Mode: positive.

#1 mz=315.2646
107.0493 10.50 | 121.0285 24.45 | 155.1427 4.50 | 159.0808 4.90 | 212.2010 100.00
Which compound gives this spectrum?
[M+H]+ of C17H34N2O3; best candidate, uncertain: 2-[3-(decanoylamino)propyl-dimethylazaniumyl]acetate, CCCCCCCCCC(=O)NCCC[N+](C)(C)CC(=O)[O-]. RT = 226 s.
Chance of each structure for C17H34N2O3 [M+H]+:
  2-[3-(decanoylamino)propyl-dimethylazaniumyl]acetate, CCCCCCCCCC(=O)NCCC[N+](C)(C)CC(=O)[O-], p=0.62
  something else, p=0.38
Peak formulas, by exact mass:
  107.0493: C7H7O+
  121.0285: C7H5O2+
  155.1427: C10H19O+
  159.0808: C11H11O+
  212.2010: C13H26NO+

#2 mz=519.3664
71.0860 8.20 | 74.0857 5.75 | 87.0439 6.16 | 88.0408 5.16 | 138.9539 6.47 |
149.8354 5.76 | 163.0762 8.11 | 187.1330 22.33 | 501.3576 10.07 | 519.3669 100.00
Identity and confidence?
Best ion formula, uncertain: C29H52NaO6+. Another ion of the same compound would help confirm this. RT = 393 s.
Peak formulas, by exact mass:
  71.0860: C5H11+
  87.0439: C4H7O2+
  163.0762: C10H11O2+
  187.1330: C10H19O3+
  519.3669: precursor

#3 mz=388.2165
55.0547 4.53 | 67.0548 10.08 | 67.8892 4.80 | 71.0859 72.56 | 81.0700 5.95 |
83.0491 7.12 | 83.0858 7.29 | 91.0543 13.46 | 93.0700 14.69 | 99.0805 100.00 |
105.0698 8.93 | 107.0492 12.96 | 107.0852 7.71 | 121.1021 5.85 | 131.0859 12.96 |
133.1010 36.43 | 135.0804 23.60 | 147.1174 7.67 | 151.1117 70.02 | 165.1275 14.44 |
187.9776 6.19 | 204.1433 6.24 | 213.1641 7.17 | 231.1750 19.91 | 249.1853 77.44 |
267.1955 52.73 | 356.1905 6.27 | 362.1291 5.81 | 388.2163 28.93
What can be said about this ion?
Best ion formula, uncertain: C19H34NO5S+. RT = 219 s.
Peak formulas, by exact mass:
  55.0547: C4H7+
  67.0548: C5H7+
  71.0859: C5H11+
  81.0700: C6H9+
  83.0491: C5H7O+
  83.0858: C6H11+
  91.0543: C7H7+
  93.0700: C7H9+
  99.0805: C6H11O+
  105.0698: C8H9+
  107.0492: C7H7O+
  107.0852: C8H11+
  121.1021: C9H13+
  131.0859: C10H11+
  133.1010: C10H13+
  135.0804: C9H11O+
  147.1174: C11H15+
  151.1117: C10H15O+
  165.1275: C11H17O+
  213.1641: C16H21+
  231.1750: C16H23O+
  249.1853: C16H25O2+
  267.1955: C16H27O3+
  356.1905: C18H30NO4S+ loss of CH4O
  388.2163: precursor

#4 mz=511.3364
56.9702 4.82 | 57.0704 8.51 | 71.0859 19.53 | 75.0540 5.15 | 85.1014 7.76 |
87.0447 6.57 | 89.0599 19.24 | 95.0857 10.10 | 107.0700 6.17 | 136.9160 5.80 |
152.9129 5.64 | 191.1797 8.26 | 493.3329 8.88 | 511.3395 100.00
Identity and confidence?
Small ions: 107.0700 C4H11O3+, 95.0857 C7H11+, 89.0599 C4H9O2+, 85.1014 C6H13+, 71.0859 C5H11+, 57.0704 C4H9+. Possible markers: 89.0599 (polyethylene glycol unit). RT = 367 s

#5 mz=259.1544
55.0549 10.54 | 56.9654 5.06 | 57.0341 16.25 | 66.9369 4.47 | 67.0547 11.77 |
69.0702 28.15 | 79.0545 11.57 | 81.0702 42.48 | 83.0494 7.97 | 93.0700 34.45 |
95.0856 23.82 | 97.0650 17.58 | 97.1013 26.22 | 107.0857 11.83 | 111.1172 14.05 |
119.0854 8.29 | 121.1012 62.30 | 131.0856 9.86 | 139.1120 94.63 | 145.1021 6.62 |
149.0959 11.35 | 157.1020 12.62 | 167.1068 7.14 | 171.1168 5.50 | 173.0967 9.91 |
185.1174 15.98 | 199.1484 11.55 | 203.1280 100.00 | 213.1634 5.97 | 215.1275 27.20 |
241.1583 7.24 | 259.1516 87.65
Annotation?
Ranked ion formulas (unconfirmed): C13H23O5+ 0.80. The first would be C13H22O5 as [M+H]+. If C13H23O5+: peaks explained: 215.1275 C11H19O4+, 203.1280 C10H19O4+, 185.1174 C10H17O3+, 173.0967 C12H13O+, 167.1068 C10H15O2+, 157.1020 C12H13+, 149.0959 C10H13O+, 145.1021 C11H13+, 139.1120 C9H15O+, 131.0856 C10H11+, 121.1012 C9H13+, 119.0854 C9H11+, 111.1172 C8H15+, 107.0857 C8H11+, 97.1013 C7H13+, 97.0650 C6H9O+, 95.0856 C7H11+, 93.0700 C7H9+, 83.0494 C5H7O+, 81.0702 C6H9+, 79.0545 C6H7+, 69.0702 C5H9+, 67.0547 C5H7+, 57.0341 C3H5O+, 55.0549 C4H7+. Precursor loses C6H10O5 to 97.1013. RT = 191 s

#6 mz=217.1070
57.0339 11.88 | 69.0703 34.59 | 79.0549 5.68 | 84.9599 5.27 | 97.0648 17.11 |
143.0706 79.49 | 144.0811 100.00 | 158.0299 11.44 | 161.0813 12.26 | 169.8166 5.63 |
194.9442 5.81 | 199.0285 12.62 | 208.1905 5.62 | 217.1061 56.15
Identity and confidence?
Best ion formula, uncertain: C10H17O5+. Another ion of the same compound would help confirm this. RT = 107 s.
Peak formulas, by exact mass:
  57.0339: C3H5O+
  69.0703: C5H9+
  79.0549: C6H7+
  97.0648: C6H9O+
  143.0706: C7H11O3+ loss of C3H6O2
  161.0813: C7H13O4+ loss of C3H4O
  217.1061: precursor

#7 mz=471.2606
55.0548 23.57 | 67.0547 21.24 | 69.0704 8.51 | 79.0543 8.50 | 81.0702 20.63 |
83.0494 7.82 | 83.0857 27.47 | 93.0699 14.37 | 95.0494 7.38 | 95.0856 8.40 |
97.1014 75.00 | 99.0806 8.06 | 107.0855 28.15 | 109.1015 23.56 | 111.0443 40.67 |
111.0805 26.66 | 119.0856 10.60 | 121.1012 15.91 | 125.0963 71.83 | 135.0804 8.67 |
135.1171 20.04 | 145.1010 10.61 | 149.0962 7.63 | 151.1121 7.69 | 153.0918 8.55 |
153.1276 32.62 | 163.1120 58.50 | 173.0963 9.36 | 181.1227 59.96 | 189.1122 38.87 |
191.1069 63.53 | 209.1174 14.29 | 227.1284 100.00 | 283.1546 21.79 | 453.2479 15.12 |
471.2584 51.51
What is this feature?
Best ion formula, uncertain: C24H39O9+. RT = 243 s.
Peak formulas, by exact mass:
  55.0548: C4H7+
  67.0547: C5H7+
  69.0704: C5H9+
  79.0543: C6H7+
  81.0702: C6H9+
  83.0494: C5H7O+
  83.0857: C6H11+
  93.0699: C7H9+
  95.0494: C6H7O+
  95.0856: C7H11+
  97.1014: C7H13+
  99.0806: C6H11O+
  107.0855: C8H11+
  109.1015: C8H13+
  111.0443: C6H7O2+
  111.0805: C7H11O+
  119.0856: C9H11+
  121.1012: C9H13+
  125.0963: C8H13O+
  135.0804: C9H11O+
  135.1171: C10H15+
  145.1010: C11H13+
  149.0962: C10H13O+
  151.1121: C10H15O+
  153.0918: C9H13O2+
  153.1276: C10H17O+
  163.1120: C11H15O+
  173.0963: C12H13O+
  181.1227: C11H17O2+
  189.1122: C9H17O4+
  191.1069: C12H15O2+
  209.1174: C12H17O3+
  227.1284: C12H19O4+
  283.1546: C15H23O5+
  453.2479: C24H37O8+ loss of H2O
  471.2584: precursor

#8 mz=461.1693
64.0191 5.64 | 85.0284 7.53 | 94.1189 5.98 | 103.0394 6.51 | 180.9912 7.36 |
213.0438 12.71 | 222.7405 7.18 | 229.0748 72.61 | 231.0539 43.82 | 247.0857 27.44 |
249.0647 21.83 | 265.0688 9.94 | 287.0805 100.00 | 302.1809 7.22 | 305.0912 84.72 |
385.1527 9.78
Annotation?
Small ions: 103.0394 C4H7O3+, 85.0284 C4H5O2+. RT = 150 s

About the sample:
Source: Homo sapiens
MS platform: Q Exactive
Study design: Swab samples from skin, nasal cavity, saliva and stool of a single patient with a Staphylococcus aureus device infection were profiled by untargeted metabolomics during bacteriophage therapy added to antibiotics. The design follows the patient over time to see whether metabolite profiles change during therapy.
Extract: ethanol-water (1:1)
Method: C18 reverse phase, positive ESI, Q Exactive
Material: skin swab
Clinical group: Staphylococcus aureus device infection
Time: day 34
Treatment: bacteriophage therapy with antibiotics
Dataset: Bacteriophage
